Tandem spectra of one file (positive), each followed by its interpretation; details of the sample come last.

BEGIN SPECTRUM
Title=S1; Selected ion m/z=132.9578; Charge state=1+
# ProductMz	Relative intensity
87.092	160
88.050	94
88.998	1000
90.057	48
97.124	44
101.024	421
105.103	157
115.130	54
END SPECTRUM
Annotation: Likely inorganic or metal-containing ion. A better scan would help confirm this. Observed at 504 s.

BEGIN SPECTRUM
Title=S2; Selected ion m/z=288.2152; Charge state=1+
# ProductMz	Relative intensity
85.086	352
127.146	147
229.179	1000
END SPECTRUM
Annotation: Best ion formula, uncertain: C15H30NO4+. A better scan would help confirm this. Observed at 631 s.

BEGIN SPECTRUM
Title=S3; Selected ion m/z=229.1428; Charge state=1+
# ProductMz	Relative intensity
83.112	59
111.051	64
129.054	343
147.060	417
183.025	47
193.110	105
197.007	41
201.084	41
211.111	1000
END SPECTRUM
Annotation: Composition C12H21O4+; not identified further. A better scan would help confirm this. Some main peaks are unassigned, so the spectrum may be mixed. Observed at 552 s.

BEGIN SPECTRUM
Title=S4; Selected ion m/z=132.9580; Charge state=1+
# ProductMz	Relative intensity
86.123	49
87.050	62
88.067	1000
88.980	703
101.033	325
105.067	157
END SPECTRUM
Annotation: Likely inorganic or metal-containing ion. A better scan would help confirm this. Observed at 578 s.

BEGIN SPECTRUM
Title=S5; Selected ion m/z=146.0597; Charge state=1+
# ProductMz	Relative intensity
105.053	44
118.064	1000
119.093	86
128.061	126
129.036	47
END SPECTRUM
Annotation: Best ion formula, uncertain: C9H8NO+. Observed at 542 s.

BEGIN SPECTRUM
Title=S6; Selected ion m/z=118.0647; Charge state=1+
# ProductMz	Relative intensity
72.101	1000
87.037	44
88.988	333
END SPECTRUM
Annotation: Best ion formula, uncertain: C8H8N+. A better scan would help confirm this. Some main peaks are unassigned, so the spectrum may be mixed. Observed at 536 s.

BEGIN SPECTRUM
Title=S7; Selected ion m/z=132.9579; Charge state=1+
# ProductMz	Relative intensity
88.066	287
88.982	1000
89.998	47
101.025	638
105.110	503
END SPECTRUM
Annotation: Likely inorganic or metal-containing ion. A better scan would help confirm this. Observed at 607 s.

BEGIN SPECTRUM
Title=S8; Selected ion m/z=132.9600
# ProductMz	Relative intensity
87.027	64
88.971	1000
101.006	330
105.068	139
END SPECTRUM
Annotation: Likely inorganic or metal-containing ion. A better scan would help confirm this. Observed at 566 s.

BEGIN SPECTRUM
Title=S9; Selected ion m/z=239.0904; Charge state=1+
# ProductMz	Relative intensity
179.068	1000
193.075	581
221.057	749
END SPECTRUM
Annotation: Best ion formula, uncertain: C12H15O5+. A better scan would help confirm this. Some main peaks are unassigned, so the spectrum may be mixed. Observed at 614 s.

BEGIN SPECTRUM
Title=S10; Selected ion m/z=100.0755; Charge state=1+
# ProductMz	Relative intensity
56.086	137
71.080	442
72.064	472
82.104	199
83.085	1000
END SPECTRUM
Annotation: Best ion formula, uncertain: C5H10NO+. Some main peaks are unassigned, so the spectrum may be mixed. Observed at 524 s.

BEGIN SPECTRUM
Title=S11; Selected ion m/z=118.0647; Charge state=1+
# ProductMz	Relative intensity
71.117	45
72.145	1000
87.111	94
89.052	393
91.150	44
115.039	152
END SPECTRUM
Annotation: Best ion formula, uncertain: C8H8N+. A better scan would help confirm this. Some main peaks are unassigned, so the spectrum may be mixed. Observed at 533 s.

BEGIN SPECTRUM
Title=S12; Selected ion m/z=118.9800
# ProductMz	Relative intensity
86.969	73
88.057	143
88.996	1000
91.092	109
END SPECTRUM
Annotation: Likely inorganic or metal-containing ion. A better scan would help confirm this. Observed at 512 s.

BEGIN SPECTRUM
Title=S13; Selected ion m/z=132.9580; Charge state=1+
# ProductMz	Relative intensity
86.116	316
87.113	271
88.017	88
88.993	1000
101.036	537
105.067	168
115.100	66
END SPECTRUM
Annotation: Likely inorganic or metal-containing ion. A better scan would help confirm this. Observed at 543 s.

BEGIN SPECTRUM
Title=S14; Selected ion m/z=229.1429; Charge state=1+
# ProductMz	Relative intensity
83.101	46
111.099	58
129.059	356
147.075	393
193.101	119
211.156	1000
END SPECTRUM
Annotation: Best ion formula, uncertain: C12H21O4+. A better scan would help confirm this. Some main peaks are unassigned, so the spectrum may be mixed. Observed at 504 s.

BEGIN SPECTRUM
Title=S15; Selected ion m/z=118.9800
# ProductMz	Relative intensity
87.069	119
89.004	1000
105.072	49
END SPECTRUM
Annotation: Likely inorganic or metal-containing ion. A better scan would help confirm this. Observed at 598 s.

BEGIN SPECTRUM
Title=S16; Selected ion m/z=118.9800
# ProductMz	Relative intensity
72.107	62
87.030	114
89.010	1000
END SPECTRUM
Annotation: Likely inorganic or metal-containing ion. A better scan would help confirm this. Observed at 554 s.

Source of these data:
Species: Homo sapiens
MS platform: LTQ Orbitrap Velos (Thermo Scientific)
Study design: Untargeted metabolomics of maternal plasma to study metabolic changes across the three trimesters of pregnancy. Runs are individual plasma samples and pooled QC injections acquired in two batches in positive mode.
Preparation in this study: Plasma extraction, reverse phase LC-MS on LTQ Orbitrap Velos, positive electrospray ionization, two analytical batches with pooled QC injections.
Sample metadata: material: maternal plasma
Dataset: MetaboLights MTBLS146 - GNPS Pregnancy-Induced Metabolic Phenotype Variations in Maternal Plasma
